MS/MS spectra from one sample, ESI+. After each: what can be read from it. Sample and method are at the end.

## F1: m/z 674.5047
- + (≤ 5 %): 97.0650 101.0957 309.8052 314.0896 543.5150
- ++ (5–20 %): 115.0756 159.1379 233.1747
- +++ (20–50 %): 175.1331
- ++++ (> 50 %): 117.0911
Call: Fragments: 233.1747 C12H25O4+, 175.1331 C9H19O3+, 117.0911 C6H13O2+, 115.0756 C6H11O2+. [M+NH4]+ of C33H68O12, probably PPG (11), CC(O)COC(C)COC(C)COC(C)COC(C)COC(C)COC(C)COC(C)COC(C)COC(C)COC(C)CO. Confidence 0.70. RT 4.8 min.
Possible structures for C33H68O12 [M+NH4]+ (probability): PPG (11), CC(O)COC(C)COC(C)COC(C)COC(C)COC(C)COC(C)COC(C)COC(C)COC(C)COC(C)CO, p=70% | other, p=30%

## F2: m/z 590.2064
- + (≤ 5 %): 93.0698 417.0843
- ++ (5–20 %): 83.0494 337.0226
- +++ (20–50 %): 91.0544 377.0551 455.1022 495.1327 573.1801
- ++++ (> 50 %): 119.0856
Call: Mass differences fit NH3 to 573.1801. Low-mass fragments fit 119.0856 C9H11+, 91.0544 C7H7+, 83.0494 C5H7O+. Commonly read as 91.0544 (benzyl or tropylium), though other structures fit. Candidate ion formulas, none certain: C26H40NO10S2+ (score 0.09, explains 95%). RT 4.9 min.

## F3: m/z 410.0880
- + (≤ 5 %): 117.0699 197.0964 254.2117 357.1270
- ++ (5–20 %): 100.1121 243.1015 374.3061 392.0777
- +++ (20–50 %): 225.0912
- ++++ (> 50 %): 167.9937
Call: Mass differences fit H2O to 392.0777. Low-mass fragments fit 100.1121 C6H14N+. Candidate ion formulas, none certain: C21H16NO8+ (score 0.86, explains 82%). RT 4.8 min.

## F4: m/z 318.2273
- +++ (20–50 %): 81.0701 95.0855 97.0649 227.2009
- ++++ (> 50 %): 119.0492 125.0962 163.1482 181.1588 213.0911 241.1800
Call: Main product ions: 241.1800 C14H25O3+, 181.1588 C12H21O+, 163.1482 C12H19+, 125.0962 C8H13O+, 119.0492 C8H7O+, 81.0701 C6H9+. Best ion formula, uncertain: C16H32NO5+. Confidence 0.56. RT 4.7 min.

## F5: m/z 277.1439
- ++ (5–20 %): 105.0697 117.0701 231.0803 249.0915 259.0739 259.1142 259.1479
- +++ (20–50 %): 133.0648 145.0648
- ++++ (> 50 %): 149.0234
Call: Best ion formula, uncertain: C16H21O4+. Confidence 0.84. RT 4.6 min.

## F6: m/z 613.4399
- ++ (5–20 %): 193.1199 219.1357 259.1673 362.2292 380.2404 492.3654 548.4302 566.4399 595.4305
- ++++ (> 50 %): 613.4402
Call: Mass differences fit H2O to 595.4305. RT 4.6 min.

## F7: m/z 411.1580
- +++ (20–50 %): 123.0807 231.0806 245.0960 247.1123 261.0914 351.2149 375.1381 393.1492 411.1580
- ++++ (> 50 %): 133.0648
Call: Mass differences fit H2O to 393.1492, 2 H2O to 375.1381. Likely formula C27H22O4 ([M+H]+, ion C27H23O4+). Confidence 0.78. RT 4.9 min.

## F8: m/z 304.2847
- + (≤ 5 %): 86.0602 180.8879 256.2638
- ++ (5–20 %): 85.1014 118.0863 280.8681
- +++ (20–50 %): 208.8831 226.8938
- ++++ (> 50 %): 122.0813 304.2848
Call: The ion is C17H38NO3+. This scan alone may not settle the call. RT 4.6 min.

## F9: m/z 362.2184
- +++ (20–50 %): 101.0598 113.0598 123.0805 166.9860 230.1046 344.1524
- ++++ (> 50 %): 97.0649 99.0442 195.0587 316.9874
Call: Likely formula C17H28O7 ([M+NH4]+, ion C17H32NO7+). This scan alone may not settle the call. Confidence 0.74. RT 4.8 min.

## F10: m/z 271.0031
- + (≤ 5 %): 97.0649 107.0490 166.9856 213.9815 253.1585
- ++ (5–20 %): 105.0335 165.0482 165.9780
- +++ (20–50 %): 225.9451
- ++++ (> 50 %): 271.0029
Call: Mass differences fit C2H7N to 225.9451. Best ion formula, uncertain: C10H11N2OS3+. Confidence 0.56. RT 4.6 min.

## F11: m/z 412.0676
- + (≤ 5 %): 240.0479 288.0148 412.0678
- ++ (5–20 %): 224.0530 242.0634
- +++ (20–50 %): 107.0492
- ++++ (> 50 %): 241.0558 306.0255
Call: Best ion formula, uncertain: C21H18NO4S2+. Confidence 0.62. RT 4.6 min.

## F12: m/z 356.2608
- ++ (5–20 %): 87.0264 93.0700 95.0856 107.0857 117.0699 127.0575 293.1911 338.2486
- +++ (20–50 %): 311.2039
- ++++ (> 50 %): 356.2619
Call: Mass differences fit C2H7N to 311.2039. Low-mass fragments fit 117.0699 C9H9+, 107.0857 C8H11+, 95.0856 C7H11+, 93.0700 C7H9+. RT 4.8 min.

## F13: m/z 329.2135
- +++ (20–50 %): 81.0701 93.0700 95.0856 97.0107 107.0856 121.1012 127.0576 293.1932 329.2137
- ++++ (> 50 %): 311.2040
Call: Mass differences fit H2O to 311.2040, 2 H2O to 293.1932. Main product ions: 311.2040 C18H31O2S+, 293.1932 C18H29OS+, 127.0576 C7H11S+, 95.0856 C7H11+, 93.0700 C7H9+, 81.0701 C6H9+. Best ion formula, uncertain: C18H33O3S+. Confidence 0.76. RT 4.8 min.

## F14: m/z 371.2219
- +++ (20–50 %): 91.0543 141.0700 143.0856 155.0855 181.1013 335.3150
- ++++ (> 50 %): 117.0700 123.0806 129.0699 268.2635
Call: Peaks explained: 181.1013 C14H13+, 143.0856 C11H11+, 129.0699 C10H9+, 117.0700 C9H9+. Best ion formula, uncertain: C23H31O4+. Confidence 0.82. RT 4.8 min.

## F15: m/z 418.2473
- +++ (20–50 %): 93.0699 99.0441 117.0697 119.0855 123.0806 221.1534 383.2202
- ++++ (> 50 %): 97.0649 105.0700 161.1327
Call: Low-mass fragments fit 161.1327 C12H17+, 119.0855 C9H11+, 105.0700 C8H9+, 97.0649 C6H9O+, 93.0699 C7H9+. RT 4.9 min.

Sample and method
Sample origin: Marinobacter
Instrument: Q Exactive
Preparation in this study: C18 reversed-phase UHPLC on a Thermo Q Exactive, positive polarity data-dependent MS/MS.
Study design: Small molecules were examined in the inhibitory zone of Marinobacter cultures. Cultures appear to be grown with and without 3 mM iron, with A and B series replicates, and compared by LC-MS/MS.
Treatment: iron 3 mM
Data set: Bacterial inhibitory zone exp 20190118
